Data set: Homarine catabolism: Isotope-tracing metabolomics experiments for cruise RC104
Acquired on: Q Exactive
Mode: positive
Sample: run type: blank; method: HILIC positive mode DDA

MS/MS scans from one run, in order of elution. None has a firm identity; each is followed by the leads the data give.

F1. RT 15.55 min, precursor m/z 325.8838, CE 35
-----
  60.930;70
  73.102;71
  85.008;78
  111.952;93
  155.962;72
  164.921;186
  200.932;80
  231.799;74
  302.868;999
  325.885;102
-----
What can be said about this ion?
Reads as inorganic or metal-containing ion. Confidence 0.65.

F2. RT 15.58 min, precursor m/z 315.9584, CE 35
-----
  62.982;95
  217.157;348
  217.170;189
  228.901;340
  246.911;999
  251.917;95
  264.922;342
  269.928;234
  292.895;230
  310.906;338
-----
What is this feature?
Reads as inorganic or metal-containing ion. Confidence 0.80.

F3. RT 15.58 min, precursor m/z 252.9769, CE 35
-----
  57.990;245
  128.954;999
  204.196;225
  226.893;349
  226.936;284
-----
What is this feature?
Reads as inorganic or metal-containing ion. Confidence 0.65.

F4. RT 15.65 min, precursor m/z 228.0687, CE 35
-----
  71.050;189 C4H7O+
  81.071;162 C6H9+
  83.086;164 C6H11+
  95.050;349 C6H7O+
  95.086;383 C7H11+
  109.102;259 C8H13+
  141.001;999 C6H5O2S+ loss of C4H9NO
  170.027;800 C7H8NO2S+ loss of C3H6O
  175.148;229
  193.159;174
-----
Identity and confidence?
Ion C10H14NO3S+, likely [M+H]+ of C10H13NO3S; structure open. Class: Benzene and substituted derivatives. Confidence 0.89. The spectrum may be mixed.
Chance of each structure for C10H13NO3S [M+H]+: N-(3-oxobutyl)benzenesulfonamide, CC(=O)CCNS(=O)(=O)c1ccccc1 (16%); something else (84%)

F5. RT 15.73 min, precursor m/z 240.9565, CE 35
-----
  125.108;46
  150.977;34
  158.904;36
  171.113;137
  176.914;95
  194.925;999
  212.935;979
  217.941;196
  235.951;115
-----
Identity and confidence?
Reads as inorganic or metal-containing ion. Confidence 0.80.

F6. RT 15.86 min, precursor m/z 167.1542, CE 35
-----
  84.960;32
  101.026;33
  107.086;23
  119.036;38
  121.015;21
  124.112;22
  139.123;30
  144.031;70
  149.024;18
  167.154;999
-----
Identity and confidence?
The ion is C10H19N2+. This ion alone may not settle the call.

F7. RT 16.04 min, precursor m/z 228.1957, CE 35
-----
  67.055;138 C5H7+
  71.050;182 C4H7O+
  81.070;178 C6H9+
  83.086;161 C6H11+
  95.050;251 C6H7O+
  95.086;359 C7H11+
  109.102;216 C8H13+
  141.001;999
  170.027;669
  175.148;219 C13H19+ loss of 2 H2O + NH3
-----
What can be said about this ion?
The ion is C13H26NO2+. Confidence 1.00.

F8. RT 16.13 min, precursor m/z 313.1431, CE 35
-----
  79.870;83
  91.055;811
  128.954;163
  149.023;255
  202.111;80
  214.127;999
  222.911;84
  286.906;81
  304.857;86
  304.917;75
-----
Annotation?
Best ion formula, uncertain: C19H21O4+.
